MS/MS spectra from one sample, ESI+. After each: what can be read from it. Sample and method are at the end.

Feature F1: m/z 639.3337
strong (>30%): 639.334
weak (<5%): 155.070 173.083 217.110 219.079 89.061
Ion C28H56KO13+, likely [M+K]+ of C28H56O13; structure open. Likely class: Organooxygen compounds. This ion alone may not settle the call. Retention 4.0 min.
Peak formulas, by exact mass: 89.061: C4H9O2+; 217.110: C10H17O5+; 639.334: precursor

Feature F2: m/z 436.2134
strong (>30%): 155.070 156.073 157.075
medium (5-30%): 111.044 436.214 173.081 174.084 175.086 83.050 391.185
Reads as magnesium adduct ion (MgC16H34N3O9+). Retention 4.0 min.

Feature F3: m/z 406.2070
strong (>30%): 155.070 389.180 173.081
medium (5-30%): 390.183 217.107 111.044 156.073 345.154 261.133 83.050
[M+NH4]+ of C18H28O9; a weak lead is 1,4,7,14,17-pentaoxacyclotricosane-8,13,18,23-tetrone, O=C1CCCCC(=O)OCCOC(=O)CCCCC(=O)OCCOCCO1 or something close to it. Likely class: Carboxylic acids and derivatives. Retention 4.0 min.
Peak formulas, by exact mass: 83.050: C5H7O+; 111.044: C6H7O2+; 217.107: C10H17O5+ loss of C8H15NO4; 261.133: C12H21O6+ loss of C6H11NO3; 345.154: C16H25O8+ loss of C2H7NO; 389.180: C18H29O9+ loss of NH3
Chance of each structure for C18H28O9 [M+NH4]+: 1,4,7,14,17-pentaoxacyclotricosane-8,13,18,23-tetrone, O=C1CCCCC(=O)OCCOC(=O)CCCCC(=O)OCCOCCO1: 0.38; something else: 0.62

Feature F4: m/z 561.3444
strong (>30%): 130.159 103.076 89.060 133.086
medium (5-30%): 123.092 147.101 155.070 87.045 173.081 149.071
Ion formula C25H53O13+; adduct and structure open. Likely class: Organooxygen compounds. A better scan would help confirm this. Retention 4.0 min.
Peak formulas, by exact mass: 87.045: C4H7O2+; 89.060: C4H9O2+; 103.076: C5H11O2+; 147.101: C7H15O3+

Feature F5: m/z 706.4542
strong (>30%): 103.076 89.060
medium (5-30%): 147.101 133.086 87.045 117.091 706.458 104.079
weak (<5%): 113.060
Best ion formula, uncertain: C32H68NO15+. Retention 4.0 min.
Peak formulas, by exact mass: 87.045: C4H7O2+; 89.060: C4H9O2+; 103.076: C5H11O2+; 117.091: C6H13O2+; 147.101: C7H15O3+; 706.458: precursor
Chance of each structure for C32H64O15 [M+NH4]+: C=CCOCCOCCOCCOCCOCCOCCOCCOCCOCCOCCOCCOCCOCCOCCOC: 0.30; COCCOCCOCCOCCOCCOCCOCCOCCOCCOCCOCCOCCOCCOC1CCCCO1 (in silico): 0.03; C=C(C)OCCOCCOCCOCCOCCOCCOCCOCCOCCOCCOCCOCCOCCOCCOC (in silico): 0.03; something else: 0.64

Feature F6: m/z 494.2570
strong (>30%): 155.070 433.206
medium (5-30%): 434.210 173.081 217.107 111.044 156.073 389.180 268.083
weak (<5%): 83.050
Ion C22H40NO11+, likely [M+NH4]+ of C22H36O11; structure open. Likely class: Carboxylic acids and derivatives. Retention 4.1 min.
Peak formulas, by exact mass: 83.050: C5H7O+; 111.044: C6H7O2+; 217.107: C10H17O5+; 268.083: C12H14NO6+; 389.180: C18H29O9+ loss of C4H11NO2; 433.206: C20H33O10+ loss of C2H7NO
Chance of each structure for C22H36O11 [M+NH4]+: O=C1CCCCC(=O)OCCOCCOC(=O)CCCCC(=O)OCCOCCOCCO1 (in silico): 0.09; O=C1CCCCC(=O)OCCOC(=O)CCCCC(=O)OCCOCCOCCOCCO1 (in silico): 0.03; something else: 0.88

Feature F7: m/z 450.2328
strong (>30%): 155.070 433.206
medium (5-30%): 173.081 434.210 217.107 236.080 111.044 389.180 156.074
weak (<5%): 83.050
Likely 1,4,7,14,17,20-hexaoxacyclohexacosane-8,13,21,26-tetrone, O=C1CCCCC(=O)OCCOCCOC(=O)CCCCC(=O)OCCOCCO1 (C20H32O10, [M+NH4]+). Likely class: Carboxylic acids and derivatives. Retention 4.1 min.
Peak formulas, by exact mass: 83.050: C5H7O+; 111.044: C6H7O2+; 217.107: C10H17O5+; 389.180: C18H29O9+ loss of C2H7NO; 433.206: C20H33O10+ loss of NH3
Chance of each structure for C20H32O10 [M+NH4]+: 1,4,7,14,17,20-hexaoxacyclohexacosane-8,13,21,26-tetrone, O=C1CCCCC(=O)OCCOCCOC(=O)CCCCC(=O)OCCOCCO1: 0.74; something else: 0.26

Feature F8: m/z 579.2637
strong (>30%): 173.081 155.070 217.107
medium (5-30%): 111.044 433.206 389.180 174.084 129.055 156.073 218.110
Ion C26H43O14+, likely [M+H]+ of C26H42O14; structure open. Retention 4.1 min.
Peak formulas, by exact mass: 111.044: C6H7O2+; 129.055: C6H9O3+; 217.107: C10H17O5+; 389.180: C18H29O9+ loss of C8H14O5; 433.206: C20H33O10+ loss of C6H10O4
Chance of each structure for C26H42O14 [M+H]+: O=C(O)CCCCC(=O)OCCOCCOC(=O)CCCCC(=O)OCCOCCOC(=O)CCCCC(=O)O (in silico): 0.18; something else: 0.82

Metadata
Organism: Homo sapiens
Acquired on: Q Exactive
Preparation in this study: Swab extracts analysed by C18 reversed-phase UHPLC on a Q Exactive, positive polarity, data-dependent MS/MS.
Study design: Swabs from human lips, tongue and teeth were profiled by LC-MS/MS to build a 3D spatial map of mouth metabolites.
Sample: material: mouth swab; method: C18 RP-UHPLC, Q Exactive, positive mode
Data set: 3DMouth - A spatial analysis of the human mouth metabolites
